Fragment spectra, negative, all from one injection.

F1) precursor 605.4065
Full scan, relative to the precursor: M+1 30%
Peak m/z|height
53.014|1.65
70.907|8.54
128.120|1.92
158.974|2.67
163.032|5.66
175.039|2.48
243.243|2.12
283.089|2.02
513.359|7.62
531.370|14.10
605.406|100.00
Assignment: Composition C35H57O8-; not identified further. A better scan would help confirm this. It comes off at 7.8 min. Energy setting: 21.5.

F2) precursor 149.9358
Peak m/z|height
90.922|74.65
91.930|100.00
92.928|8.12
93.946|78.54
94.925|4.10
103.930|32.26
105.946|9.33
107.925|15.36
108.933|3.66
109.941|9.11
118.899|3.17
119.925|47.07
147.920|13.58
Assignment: Likely inorganic or metal-containing ion. It comes off at 7.8 min. Energy setting: 21.5.

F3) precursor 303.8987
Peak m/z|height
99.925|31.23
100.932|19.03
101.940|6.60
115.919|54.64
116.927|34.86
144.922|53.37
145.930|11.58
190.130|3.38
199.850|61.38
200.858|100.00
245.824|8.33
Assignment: Likely inorganic or metal-containing ion. It comes off at 7.9 min. Energy setting: 21.5.

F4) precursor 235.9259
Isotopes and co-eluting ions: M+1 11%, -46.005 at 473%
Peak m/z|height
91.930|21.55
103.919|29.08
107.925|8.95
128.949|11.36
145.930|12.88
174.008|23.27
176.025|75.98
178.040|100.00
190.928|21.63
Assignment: Likely inorganic or metal-containing ion. A better scan would help confirm this. It comes off at 7.8 min. Energy setting: 21.5.

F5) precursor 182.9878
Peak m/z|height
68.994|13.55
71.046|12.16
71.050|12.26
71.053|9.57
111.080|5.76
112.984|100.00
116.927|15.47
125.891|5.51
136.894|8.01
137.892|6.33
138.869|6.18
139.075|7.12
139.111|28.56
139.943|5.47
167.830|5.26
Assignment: Likely inorganic or metal-containing ion. It comes off at 7.7 min. Energy setting: 21.5.

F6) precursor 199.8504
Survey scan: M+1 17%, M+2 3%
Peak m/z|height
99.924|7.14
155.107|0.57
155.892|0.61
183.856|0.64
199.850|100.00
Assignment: Likely inorganic or metal-containing ion. It comes off at 7.9 min. Energy setting: 21.5.

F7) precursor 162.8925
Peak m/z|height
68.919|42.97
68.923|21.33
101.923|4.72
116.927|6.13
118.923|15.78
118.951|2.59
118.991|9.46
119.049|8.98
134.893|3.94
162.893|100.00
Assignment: Likely inorganic or metal-containing ion. The spectrum may be mixed. It comes off at 7.8 min. Energy setting: 21.5.

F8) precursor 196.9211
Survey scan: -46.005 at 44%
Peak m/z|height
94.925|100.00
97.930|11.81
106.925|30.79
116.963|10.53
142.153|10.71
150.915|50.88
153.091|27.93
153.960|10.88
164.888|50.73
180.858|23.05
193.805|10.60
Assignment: Likely inorganic or metal-containing ion. It comes off at 7.7 min. Energy setting: 21.5.

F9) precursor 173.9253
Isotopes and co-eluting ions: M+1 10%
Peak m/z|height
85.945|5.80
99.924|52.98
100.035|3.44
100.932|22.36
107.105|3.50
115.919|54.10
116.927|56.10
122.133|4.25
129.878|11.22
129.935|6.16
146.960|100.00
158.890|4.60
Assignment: Likely inorganic or metal-containing ion. It comes off at 7.8 min. Energy setting: 21.5.

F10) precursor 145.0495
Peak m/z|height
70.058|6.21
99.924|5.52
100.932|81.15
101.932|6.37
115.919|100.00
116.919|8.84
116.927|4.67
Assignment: Likely inorganic or metal-containing ion. The spectrum may be mixed. It comes off at 7.7 min. Energy setting: 21.5.

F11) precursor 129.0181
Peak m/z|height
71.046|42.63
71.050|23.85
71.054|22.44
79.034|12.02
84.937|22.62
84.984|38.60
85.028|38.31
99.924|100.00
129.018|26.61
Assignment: Likely inorganic or metal-containing ion. A better scan would help confirm this. The spectrum may be mixed. It comes off at 7.8 min. Energy setting: 21.5.

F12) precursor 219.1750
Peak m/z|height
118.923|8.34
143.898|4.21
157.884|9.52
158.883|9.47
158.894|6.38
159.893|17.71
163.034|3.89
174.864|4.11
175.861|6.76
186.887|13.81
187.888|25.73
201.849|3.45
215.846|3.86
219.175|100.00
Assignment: Likely inorganic or metal-containing ion. A better scan would help confirm this. The spectrum may be mixed. It comes off at 7.8 min. Energy setting: 21.5.

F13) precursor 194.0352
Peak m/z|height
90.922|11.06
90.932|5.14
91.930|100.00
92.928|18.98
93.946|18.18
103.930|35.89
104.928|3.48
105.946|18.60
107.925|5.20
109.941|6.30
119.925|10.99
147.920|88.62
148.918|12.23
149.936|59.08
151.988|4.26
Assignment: Likely inorganic or metal-containing ion. The spectrum may be mixed. It comes off at 7.7 min. Energy setting: 21.5.

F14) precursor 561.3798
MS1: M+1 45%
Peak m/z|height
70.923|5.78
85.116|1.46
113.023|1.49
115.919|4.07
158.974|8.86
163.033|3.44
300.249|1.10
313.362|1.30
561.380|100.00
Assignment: Ion formula probably C33H53O7-. A better scan would help confirm this. It comes off at 7.9 min. Energy setting: 21.5.

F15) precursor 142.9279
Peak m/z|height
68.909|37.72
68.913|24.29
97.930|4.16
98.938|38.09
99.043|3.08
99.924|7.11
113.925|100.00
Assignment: Likely inorganic or metal-containing ion. It comes off at 7.7 min. Energy setting: 21.5.

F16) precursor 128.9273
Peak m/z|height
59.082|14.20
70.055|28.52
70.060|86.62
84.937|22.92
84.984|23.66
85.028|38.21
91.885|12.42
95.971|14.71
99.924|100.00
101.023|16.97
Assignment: Likely inorganic or metal-containing ion. A better scan would help confirm this. The spectrum may be mixed. It comes off at 7.7 min. Energy setting: 21.5.

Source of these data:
Source: Solanum lycopersicum
Acquired on: Thermo Q Exactive Plus Orbitrap
Treatment: control (no waterlogging)
Extract: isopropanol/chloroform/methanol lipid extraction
Material: roots
Strain: Moneymaker
Method: C30 reversed phase, negative mode
This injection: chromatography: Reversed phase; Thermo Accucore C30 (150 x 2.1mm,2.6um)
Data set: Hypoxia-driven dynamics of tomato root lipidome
